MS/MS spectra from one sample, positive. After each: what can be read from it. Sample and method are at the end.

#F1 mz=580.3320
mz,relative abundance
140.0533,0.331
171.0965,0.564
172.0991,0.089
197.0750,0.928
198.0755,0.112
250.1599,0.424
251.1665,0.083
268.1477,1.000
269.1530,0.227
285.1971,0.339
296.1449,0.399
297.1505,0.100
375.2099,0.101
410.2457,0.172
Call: [M+H]+ of C32H45N5O3S; a weak lead is CC(C)c1nc(CN(C)C(=O)NC(C(=O)NC(Cc2ccccc2)CC(O)C(N)Cc2ccccc2)C(C)C)cs1 or something close to it. Class: Carboxylic acids and derivatives. Confidence 0.52. Retention time: 6.0 min.
Chance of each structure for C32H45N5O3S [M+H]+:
  CC(C)c1nc(CN(C)C(=O)NC(C(=O)NC(Cc2ccccc2)CC(O)C(N)Cc2ccccc2)C(C)C)cs1: 46%
  none of these: 54%
Peaks:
  m/z 140.0533 C7H10NS+
  m/z 171.0965 C8H15N2S+
  m/z 197.0750 C9H13N2OS+
  m/z 251.1665 C15H23O3+
  m/z 285.1971 C18H25N2O+

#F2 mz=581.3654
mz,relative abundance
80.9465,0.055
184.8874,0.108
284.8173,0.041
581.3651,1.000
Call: The ion is C30H54NaO9+. Another ion of the same compound would help confirm this. Retention time: 9.2 min.

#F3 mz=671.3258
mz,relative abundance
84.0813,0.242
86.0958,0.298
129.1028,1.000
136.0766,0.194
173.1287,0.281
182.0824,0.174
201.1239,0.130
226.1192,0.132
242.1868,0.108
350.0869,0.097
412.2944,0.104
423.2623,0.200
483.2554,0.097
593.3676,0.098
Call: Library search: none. Formula: undetermined. Small ions: 86.0958 C5H12N+, 84.0813 C5H10N+. Often a marker: 86.0958 (leucine or isoleucine immonium), 84.0813 (lysine or pipecolate immonium); isomers are possible. Retention time: 3.6 min.

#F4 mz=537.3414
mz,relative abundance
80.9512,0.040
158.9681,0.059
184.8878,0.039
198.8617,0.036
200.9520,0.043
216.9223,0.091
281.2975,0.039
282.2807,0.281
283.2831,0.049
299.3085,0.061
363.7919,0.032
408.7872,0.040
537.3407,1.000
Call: Ion formula probably C30H49O8+. This scan alone may not settle the call. Retention time: 12.0 min.

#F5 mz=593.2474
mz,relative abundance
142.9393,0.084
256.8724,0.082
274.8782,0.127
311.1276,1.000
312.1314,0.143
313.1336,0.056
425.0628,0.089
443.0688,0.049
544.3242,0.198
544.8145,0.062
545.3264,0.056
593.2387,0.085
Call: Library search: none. Ranked ion formulas (unconfirmed): C27H42KN2O10+ (score 0.09, explains 55%). Retention time: 5.9 min.

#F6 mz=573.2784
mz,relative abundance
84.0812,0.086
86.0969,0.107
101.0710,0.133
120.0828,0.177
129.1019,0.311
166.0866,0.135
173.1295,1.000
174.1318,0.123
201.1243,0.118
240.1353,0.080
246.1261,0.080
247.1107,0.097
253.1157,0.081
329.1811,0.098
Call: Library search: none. Formula: undetermined. Small ions: 101.0710 C4H9N2O+, 86.0969 C5H12N+, 84.0812 C5H10N+. Retention time: 2.9 min.

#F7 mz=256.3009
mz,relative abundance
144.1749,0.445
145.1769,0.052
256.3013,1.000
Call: The ion is C17H38N+. Class: Organonitrogen compounds. Confidence 1.00. Retention time: 5.5 min.
Peaks:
  m/z 144.1749 C9H22N+
  m/z 256.3013 C17H38N+ precursor

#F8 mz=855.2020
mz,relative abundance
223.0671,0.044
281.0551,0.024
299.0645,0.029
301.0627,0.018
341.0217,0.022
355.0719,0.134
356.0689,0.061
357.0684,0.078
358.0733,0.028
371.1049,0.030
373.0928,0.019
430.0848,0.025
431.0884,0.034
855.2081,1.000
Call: Reads as siloxane background ion. Confidence 0.95. Retention time: 10.1 min.

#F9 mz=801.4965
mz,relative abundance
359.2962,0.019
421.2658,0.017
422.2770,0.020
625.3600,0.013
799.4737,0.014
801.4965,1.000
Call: The ion is C40H74NaO14+. Another ion of the same compound would help confirm this. Retention time: 6.8 min.

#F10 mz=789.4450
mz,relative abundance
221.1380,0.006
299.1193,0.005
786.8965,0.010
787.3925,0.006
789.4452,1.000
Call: Ion formula probably C34H70NaO18+. This scan alone may not settle the call. Retention time: 3.7 min.

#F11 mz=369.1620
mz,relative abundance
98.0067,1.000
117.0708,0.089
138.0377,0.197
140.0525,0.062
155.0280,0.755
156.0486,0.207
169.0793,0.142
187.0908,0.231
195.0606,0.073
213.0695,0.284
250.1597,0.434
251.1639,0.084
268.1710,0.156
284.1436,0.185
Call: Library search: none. Formula: undetermined. Small ions: 117.0708 C9H9+. Retention time: 5.2 min.

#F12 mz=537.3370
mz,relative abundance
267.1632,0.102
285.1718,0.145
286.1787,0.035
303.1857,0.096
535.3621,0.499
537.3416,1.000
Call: Ion formula probably C28H50NaO8+. Another ion of the same compound would help confirm this. Retention time: 7.5 min.

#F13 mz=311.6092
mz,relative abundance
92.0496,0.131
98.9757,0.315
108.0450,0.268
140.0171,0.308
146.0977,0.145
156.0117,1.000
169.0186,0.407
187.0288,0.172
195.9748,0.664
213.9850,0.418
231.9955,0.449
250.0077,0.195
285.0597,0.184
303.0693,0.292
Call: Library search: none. Formula: undetermined. Retention time: 5.1 min.

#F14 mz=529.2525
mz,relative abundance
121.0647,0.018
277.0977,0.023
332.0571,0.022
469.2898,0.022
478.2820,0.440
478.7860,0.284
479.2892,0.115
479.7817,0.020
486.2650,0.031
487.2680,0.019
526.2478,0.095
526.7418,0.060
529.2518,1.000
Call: Ion formula probably C24H43NaO9P+. Another ion of the same compound would help confirm this. Retention time: 6.3 min.

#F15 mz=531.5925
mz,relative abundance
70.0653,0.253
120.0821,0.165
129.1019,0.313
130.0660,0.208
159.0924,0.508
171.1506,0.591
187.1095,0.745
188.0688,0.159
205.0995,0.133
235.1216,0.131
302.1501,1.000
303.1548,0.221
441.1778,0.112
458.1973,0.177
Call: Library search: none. Formula: undetermined. Small ions: 130.0660 C9H8N+, 120.0821 C8H10N+, 70.0653 C4H8N+. Often a marker: 130.0660 (indole methylene), 120.0821 (phenylalanine immonium), 70.0653 (proline immonium); isomers are possible. Retention time: 3.4 min.

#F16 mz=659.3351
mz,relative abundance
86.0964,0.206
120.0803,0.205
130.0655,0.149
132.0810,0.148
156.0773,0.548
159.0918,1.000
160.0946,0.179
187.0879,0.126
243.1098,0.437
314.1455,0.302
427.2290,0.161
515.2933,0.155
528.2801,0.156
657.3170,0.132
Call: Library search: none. Formula: undetermined. Small ions: 86.0964 C5H12N+. Often a marker: 86.0964 (leucine or isoleucine immonium); isomers are possible. Retention time: 4.8 min.

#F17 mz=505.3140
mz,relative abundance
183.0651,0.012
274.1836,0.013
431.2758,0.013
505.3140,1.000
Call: Ion formula probably C29H46O5P+. Another ion of the same compound would help confirm this. Confidence 0.65. Retention time: 7.5 min.
Peaks:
  m/z 431.2758 C26H40O3P+ (C3H6O2 lost)
  m/z 505.3140 C29H46O5P+ precursor

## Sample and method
Source: Homo sapiens
Mass spectrometer: maXis
Preparation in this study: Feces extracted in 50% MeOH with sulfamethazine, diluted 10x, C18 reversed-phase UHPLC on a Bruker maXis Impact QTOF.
Treatment: no buffer
Clinical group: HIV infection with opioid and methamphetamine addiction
Method: C18 RP-UHPLC, Bruker maXis Impact
Extract: 50% methanol
Material: feces
Study: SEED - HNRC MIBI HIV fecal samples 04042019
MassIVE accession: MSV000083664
